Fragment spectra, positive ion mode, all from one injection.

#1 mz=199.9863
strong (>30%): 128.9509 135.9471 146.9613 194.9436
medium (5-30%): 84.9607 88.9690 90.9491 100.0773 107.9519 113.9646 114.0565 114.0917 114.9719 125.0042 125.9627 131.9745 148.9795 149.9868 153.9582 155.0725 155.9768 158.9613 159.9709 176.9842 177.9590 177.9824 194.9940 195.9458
Likely inorganic or metal-containing ion. It comes off at 0.2 min.

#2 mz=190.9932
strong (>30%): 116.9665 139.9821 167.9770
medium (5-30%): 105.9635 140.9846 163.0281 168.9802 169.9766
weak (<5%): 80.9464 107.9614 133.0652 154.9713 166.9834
Likely inorganic or metal-containing ion. It comes off at 0.2 min.

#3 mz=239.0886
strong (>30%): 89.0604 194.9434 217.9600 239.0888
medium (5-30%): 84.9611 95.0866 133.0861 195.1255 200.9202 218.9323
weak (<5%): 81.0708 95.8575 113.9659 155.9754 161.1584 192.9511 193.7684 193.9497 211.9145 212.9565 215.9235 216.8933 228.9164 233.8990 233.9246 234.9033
Best ion formula, uncertain: C10H16NaO5+. This ion alone may not settle the call. It comes off at 0.2 min.

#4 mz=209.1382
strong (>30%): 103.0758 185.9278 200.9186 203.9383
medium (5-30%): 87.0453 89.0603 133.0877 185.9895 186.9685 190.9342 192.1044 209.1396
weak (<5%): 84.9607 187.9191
Composition C9H21O5+; not identified further. Much of the strong signal is not assigned to this ion. It comes off at 0.2 min.

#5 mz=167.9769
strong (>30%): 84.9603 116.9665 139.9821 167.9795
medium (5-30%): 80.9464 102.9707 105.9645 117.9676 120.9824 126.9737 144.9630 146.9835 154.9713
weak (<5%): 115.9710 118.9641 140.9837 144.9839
Likely inorganic or metal-containing ion. It comes off at 0.2 min.

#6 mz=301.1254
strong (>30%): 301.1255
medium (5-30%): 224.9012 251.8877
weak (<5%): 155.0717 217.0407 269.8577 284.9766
Best ion formula, uncertain: C12H22NaO7+. This scan alone may not settle the call. It comes off at 0.2 min.

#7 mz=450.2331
strong (>30%): 155.0702 433.2068 [C20H33O10+ (loss of NH3)]
medium (5-30%): 111.0457 156.0737 173.0809 [C8H13O4+] 217.1069 [C10H17O5+] 389.1788 [C18H29O9+ (loss of C2H7NO)] 434.2102
weak (<5%): 83.0505 [C5H7O+]
[M+NH4]+ of C20H32O10, probably 1,4,7,14,17,20-hexaoxacyclohexacosane-8,13,21,26-tetrone, O=C1CCCCC(=O)OCCOCCOC(=O)CCCCC(=O)OCCOCCO1. Likely class: Carboxylic acids and derivatives. It comes off at 0.3 min.
Candidates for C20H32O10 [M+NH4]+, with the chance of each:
- 1,4,7,14,17,20-hexaoxacyclohexacosane-8,13,21,26-tetrone, O=C1CCCCC(=O)OCCOCCOC(=O)CCCCC(=O)OCCOCCO1 (0.74)
- not listed (0.26)

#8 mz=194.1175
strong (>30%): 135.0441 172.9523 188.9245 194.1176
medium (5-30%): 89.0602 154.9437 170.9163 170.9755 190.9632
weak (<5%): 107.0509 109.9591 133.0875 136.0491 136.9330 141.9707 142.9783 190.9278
Composition C11H16NO2+; not identified further. This scan alone may not settle the call. It comes off at 0.3 min.

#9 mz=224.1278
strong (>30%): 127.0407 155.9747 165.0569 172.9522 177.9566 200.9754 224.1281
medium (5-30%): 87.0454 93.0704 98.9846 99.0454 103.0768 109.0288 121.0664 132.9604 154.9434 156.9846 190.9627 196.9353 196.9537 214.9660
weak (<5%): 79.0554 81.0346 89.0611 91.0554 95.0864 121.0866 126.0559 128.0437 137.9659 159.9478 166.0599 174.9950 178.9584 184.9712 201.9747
Best ion formula, uncertain: C12H18NO3+. Much of the strong signal is not assigned to this ion. It comes off at 0.3 min.

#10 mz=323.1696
strong (>30%): 85.0290 [C4H5O2+] 112.0509 155.0703 173.0809 [C8H13O4+] 217.1070 [C10H17O5+]
medium (5-30%): 84.0459 97.0289 [C5H5O2+] 98.9854 109.0298 [C6H5O2+] 111.0445 [C6H7O2+] 127.0406 145.0515 172.9538 214.9641 226.0722 242.9616 267.8875 268.8956 272.8805
weak (<5%): 252.9226
Best ion formula, uncertain: C14H27O8+. This scan alone may not settle the call. It comes off at 0.3 min.

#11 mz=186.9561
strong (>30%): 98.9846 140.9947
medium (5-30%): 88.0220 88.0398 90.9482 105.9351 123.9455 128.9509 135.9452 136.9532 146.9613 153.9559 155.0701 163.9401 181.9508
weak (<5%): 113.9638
Likely inorganic or metal-containing ion. It comes off at 0.3 min.

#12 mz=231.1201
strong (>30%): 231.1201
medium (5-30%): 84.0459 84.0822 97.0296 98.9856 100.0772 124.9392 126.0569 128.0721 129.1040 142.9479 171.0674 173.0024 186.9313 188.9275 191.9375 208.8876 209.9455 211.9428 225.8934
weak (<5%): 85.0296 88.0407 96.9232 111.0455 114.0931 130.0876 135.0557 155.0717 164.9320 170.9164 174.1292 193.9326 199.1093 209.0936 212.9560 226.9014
Unassigned. It comes off at 0.3 min.

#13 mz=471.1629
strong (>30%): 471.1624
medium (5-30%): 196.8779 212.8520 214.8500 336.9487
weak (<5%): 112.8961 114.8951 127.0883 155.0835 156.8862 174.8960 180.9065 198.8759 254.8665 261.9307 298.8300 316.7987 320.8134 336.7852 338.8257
Best ion formula, uncertain: C20H32KO10+. This ion alone may not settle the call. It comes off at 0.3 min.

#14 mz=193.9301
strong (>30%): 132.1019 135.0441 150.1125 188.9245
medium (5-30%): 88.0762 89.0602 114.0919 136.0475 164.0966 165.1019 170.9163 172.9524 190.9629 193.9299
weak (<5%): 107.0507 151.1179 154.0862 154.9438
Likely iron adduct ion: FeC3H5NO3Cl+. This scan alone may not settle the call. It comes off at 0.3 min.

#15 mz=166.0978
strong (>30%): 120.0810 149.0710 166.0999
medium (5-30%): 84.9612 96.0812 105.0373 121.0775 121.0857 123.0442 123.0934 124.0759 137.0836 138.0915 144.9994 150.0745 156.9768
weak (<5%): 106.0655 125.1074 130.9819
Tentative formulas, best first: C8H12N3O+ (score 0.95, explains 57%). The first would be C8H11N3O as [M+H]+. Under C8H12N3O+: assigned ions: 149.0710 C8H9N2O+, 124.0759 C7H10NO+, 121.0775 C7H9N2+, 106.0655 C7H8N+, 96.0812 C6H10N+. Neutral losses: NH3 to 149.0710. It comes off at 0.3 min.

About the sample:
Species: Homo sapiens
MS platform: Q Exactive
Preparation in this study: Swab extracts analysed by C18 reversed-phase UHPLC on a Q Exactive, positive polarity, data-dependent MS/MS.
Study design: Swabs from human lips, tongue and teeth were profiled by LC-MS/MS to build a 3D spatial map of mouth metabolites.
Material: mouth swab
Method: C18 RP-UHPLC, Q Exactive, positive mode
Title: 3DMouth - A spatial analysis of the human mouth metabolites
Keywords: Human, Swab, Mouth, Teeth
Accession: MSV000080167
